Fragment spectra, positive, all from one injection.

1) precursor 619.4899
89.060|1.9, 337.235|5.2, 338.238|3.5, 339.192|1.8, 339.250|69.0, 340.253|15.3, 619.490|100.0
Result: Best ion formula, uncertain: C36H68NaO6+. (p = 0.61). Observed at 5.9 min.
Peak assignments: m/z 337.235 C18H34NaO4+; m/z 339.250 C18H36NaO4+; m/z 619.490 C36H68NaO6+ (precursor)

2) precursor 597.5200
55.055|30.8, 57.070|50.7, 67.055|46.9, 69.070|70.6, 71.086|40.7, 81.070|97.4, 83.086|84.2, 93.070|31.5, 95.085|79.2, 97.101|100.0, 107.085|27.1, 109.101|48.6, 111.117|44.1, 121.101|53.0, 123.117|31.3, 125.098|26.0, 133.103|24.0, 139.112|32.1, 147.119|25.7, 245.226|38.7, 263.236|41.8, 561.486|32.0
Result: Low-mass fragments fit 123.117 C9H15+, 121.101 C9H13+, 111.117 C8H15+, 109.101 C8H13+, 107.085 C8H11+, 97.101 C7H13+, 95.085 C7H11+, 93.070 C7H9+, 83.086 C6H11+, 81.070 C6H9+, 71.086 C5H11+, 69.070 C5H9+, 67.055 C5H7+, 57.070 C4H9+, 55.055 C4H7+. Ranked ion formulas (unconfirmed): C35H69N2O5+ (92% of fragment height); C40H69O3+ (92% of fragment height). Observed at 5.9 min.

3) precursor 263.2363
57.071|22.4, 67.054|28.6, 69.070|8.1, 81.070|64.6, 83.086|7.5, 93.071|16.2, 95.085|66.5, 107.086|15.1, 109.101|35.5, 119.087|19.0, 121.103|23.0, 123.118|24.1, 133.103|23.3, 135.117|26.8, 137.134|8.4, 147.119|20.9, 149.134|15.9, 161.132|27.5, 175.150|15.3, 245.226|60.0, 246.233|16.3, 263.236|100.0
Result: Composition C18H31O+; not identified further. Class: Fatty Acyls. (p = 1.00). Observed at 5.9 min.
Peak assignments: m/z 57.071 C4H9+; m/z 67.054 C5H7+; m/z 69.070 C5H9+; m/z 81.070 C6H9+; m/z 83.086 C6H11+; m/z 93.071 C7H9+; m/z 95.085 C7H11+; m/z 107.086 C8H11+; m/z 109.101 C8H13+; m/z 135.117 C10H15+; m/z 161.132 C12H17+; m/z 245.226 C18H29+; m/z 246.233 C18H30+•; m/z 263.236 C18H31O+ (precursor)

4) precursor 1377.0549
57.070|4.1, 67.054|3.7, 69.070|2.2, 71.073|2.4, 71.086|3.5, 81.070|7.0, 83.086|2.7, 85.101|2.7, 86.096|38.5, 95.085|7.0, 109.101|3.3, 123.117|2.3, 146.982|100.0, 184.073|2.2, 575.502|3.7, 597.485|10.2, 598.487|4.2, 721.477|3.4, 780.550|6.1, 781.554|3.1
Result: Low-mass fragments fit 95.085 C7H11+, 86.096 C5H12N+, 81.070 C6H9+. Observed at 6.0 min.

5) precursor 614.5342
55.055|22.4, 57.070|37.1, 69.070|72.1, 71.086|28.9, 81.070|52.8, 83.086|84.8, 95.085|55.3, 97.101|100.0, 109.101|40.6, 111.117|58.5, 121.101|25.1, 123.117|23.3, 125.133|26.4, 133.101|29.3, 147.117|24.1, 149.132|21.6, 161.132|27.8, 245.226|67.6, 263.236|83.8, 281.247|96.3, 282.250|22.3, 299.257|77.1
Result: Best ion formula, uncertain: C36H72NO6+. (p = 0.62). Observed at 6.0 min.
Peak assignments: m/z 55.055 C4H7+; m/z 57.070 C4H9+; m/z 69.070 C5H9+; m/z 71.086 C5H11+; m/z 81.070 C6H9+; m/z 83.086 C6H11+; m/z 95.085 C7H11+; m/z 97.101 C7H13+; m/z 109.101 C8H13+; m/z 111.117 C8H15+; m/z 121.101 C9H13+; m/z 123.117 C9H15+; m/z 125.133 C9H17+; m/z 133.101 C10H13+; m/z 147.117 C11H15+; m/z 149.132 C11H17+; m/z 161.132 C12H17+; m/z 245.226 C18H29+; m/z 263.236 C18H31O+; m/z 281.247 C18H33O2+; m/z 299.257 C18H35O3+

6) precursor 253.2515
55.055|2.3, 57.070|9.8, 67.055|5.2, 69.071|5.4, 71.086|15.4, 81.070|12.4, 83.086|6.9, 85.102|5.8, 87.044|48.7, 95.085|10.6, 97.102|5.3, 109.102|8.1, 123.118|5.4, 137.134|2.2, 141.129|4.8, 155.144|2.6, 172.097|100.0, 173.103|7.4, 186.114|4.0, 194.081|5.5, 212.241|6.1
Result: Composition C17H33O+; not identified further. This scan alone may not settle the call. Much of the strong signal is not assigned to this ion. Observed at 6.0 min.

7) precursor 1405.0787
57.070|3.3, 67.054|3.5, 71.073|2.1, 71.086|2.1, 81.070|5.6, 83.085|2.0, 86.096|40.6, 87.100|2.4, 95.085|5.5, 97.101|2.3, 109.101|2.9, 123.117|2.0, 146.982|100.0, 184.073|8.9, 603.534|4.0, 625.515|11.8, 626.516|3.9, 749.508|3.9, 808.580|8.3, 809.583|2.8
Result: Low-mass fragments fit 95.085 C7H11+, 86.096 C5H12N+, 81.070 C6H9+. Observed at 6.0 min.

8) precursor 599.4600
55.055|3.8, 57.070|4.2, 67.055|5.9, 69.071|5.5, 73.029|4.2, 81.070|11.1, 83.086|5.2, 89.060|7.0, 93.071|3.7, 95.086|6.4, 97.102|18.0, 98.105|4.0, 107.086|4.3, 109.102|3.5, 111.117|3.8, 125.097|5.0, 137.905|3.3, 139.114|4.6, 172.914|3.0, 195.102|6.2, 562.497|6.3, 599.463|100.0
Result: Low-mass fragments fit 125.097 C8H13O+, 111.117 C8H15+, 109.102 C8H13+, 107.086 C8H11+, 97.102 C7H13+, 95.086 C7H11+, 93.071 C7H9+, 89.060 C4H9O2+, 83.086 C6H11+, 81.070 C6H9+, 73.029 C3H5O2+, 69.071 C5H9+, 67.055 C5H7+, 57.070 C4H9+, 55.055 C4H7+. Often a marker: 89.060 (polyethylene glycol unit); isomers are possible. Observed at 6.0 min.

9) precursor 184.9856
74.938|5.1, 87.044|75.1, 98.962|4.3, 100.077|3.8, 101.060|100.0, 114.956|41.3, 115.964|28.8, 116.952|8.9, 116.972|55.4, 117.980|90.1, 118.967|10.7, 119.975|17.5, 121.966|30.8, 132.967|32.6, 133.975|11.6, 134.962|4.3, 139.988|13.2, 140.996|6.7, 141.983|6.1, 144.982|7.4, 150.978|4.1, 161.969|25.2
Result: Reads as inorganic or metal-containing ion. (p = 0.80). Observed at 6.1 min.

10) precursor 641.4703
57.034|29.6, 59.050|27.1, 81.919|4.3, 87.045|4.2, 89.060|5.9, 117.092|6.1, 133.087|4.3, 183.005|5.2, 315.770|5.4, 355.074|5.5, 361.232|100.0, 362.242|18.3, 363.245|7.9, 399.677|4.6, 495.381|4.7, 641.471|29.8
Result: Low-mass fragments fit 117.092 C6H13O2+, 89.060 C4H9O2+, 59.050 C3H7O+, 57.034 C3H5O+. Observed at 6.1 min.

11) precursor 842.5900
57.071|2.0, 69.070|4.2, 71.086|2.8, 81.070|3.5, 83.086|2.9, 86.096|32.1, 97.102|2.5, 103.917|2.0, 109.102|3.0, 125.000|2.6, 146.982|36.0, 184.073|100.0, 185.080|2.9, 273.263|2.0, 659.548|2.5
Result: A weak lead: PC 38:4;O2, C46H84NO10P, [M+H]+. (p = 0.56). Observed at 6.1 min.
Peak assignments: m/z 69.070 C5H9+; m/z 86.096 C5H12N+; m/z 184.073 C5H15NO4P+

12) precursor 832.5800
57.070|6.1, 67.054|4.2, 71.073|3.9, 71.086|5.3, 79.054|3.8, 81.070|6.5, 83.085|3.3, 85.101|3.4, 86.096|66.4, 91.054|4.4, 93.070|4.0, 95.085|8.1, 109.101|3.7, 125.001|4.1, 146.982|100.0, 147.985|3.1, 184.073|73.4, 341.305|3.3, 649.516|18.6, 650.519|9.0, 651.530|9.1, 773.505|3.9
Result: Ion C46H84NNaO8P+, likely [M+Na]+ of C46H84NO8P; structure open. Class: Glycerophospholipids. (p = 0.84). Observed at 6.1 min.
Peak assignments: m/z 57.070 C4H9+; m/z 67.054 C5H7+; m/z 71.086 C5H11+; m/z 81.070 C6H9+; m/z 86.096 C5H12N+; m/z 91.054 C7H7+; m/z 95.085 C7H11+; m/z 146.982 C2H5NaO4P+

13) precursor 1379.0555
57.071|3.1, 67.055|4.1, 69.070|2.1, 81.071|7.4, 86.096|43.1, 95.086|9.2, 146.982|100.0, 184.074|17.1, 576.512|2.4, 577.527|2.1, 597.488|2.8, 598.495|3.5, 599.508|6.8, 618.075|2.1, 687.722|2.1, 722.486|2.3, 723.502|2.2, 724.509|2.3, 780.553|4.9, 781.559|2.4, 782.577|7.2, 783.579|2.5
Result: Low-mass fragments fit 95.086 C7H11+, 86.096 C5H12N+, 81.071 C6H9+. Observed at 6.1 min.

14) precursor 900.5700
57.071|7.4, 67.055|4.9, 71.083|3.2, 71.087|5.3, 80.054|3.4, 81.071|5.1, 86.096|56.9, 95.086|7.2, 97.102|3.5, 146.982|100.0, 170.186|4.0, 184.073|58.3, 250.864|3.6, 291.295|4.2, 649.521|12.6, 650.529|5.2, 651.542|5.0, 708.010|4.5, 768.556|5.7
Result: Best ion formula, uncertain: C49H84NNaO10P+. This ion alone may not settle the call. (p = 0.83). Observed at 6.2 min.
Peak assignments: m/z 57.071 C4H9+; m/z 67.055 C5H7+; m/z 71.087 C5H11+; m/z 81.071 C6H9+; m/z 86.096 C5H12N+; m/z 95.086 C7H11+; m/z 146.982 C2H5NaO4P+

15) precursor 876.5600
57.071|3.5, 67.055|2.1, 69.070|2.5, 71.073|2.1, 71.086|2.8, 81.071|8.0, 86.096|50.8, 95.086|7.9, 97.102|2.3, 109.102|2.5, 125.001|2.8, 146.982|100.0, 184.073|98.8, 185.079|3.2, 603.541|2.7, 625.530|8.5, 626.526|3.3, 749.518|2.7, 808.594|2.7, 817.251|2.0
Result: Low-mass fragments fit 95.086 C7H11+, 86.096 C5H12N+, 81.071 C6H9+. Observed at 6.2 min.

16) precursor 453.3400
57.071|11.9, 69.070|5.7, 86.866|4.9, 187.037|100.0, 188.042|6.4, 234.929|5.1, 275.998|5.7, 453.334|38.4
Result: Low-mass fragments fit 69.070 C5H9+, 57.071 C4H9+. Observed at 6.2 min.

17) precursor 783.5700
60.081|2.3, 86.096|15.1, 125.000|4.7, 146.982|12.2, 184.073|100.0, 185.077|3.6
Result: Best ion formula, uncertain: C42H82NNaO8P+. The selected precursor is its M+1 isotope peak. (p = 0.74). Observed at 6.2 min.

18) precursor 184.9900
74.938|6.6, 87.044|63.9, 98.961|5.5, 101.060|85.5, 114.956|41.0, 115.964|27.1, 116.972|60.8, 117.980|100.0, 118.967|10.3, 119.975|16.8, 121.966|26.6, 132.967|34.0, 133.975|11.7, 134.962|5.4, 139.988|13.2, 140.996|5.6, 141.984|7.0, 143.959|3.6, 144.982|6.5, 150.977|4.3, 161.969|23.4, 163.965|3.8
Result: Reads as inorganic or metal-containing ion. (p = 0.80). Observed at 6.3 min.

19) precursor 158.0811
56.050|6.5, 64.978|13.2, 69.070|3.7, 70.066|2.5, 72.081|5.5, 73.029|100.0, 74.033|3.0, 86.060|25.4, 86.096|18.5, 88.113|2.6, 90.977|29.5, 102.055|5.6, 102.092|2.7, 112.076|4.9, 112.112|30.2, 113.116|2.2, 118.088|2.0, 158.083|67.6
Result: Low-mass fragments fit 102.055 C4H8NO2+, 86.096 C5H12N+, 86.060 C4H8NO+, 73.029 C3H5O2+, 72.081 C4H10N+, 56.050 C3H6N+. Often a marker: 86.096 (leucine or isoleucine immonium); isomers are possible. Observed at 6.3 min.

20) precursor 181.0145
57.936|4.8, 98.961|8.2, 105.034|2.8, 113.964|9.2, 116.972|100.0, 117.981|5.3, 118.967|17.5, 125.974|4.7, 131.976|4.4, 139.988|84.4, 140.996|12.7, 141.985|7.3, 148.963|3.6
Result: Reads as inorganic or metal-containing ion. (p = 0.80). Observed at 6.3 min.

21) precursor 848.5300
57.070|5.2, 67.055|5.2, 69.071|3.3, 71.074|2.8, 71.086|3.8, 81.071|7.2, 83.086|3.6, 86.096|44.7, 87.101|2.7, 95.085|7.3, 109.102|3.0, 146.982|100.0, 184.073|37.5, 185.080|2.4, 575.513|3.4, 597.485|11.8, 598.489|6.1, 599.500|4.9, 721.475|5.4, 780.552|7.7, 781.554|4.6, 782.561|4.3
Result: Low-mass fragments fit 95.085 C7H11+, 86.096 C5H12N+, 81.071 C6H9+, 67.055 C5H7+, 57.070 C4H9+. Observed at 6.3 min.

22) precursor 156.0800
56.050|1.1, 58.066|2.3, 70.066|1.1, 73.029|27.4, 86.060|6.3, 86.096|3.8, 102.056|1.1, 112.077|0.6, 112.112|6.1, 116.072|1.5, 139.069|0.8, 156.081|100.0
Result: No confident match or formula. Observed at 6.3 min.

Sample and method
Organism: Homo sapiens
Instrument: Q Exactive
Preparation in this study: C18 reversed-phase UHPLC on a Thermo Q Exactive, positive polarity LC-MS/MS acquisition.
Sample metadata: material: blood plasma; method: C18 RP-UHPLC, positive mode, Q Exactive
Title: ONR HumanStudy
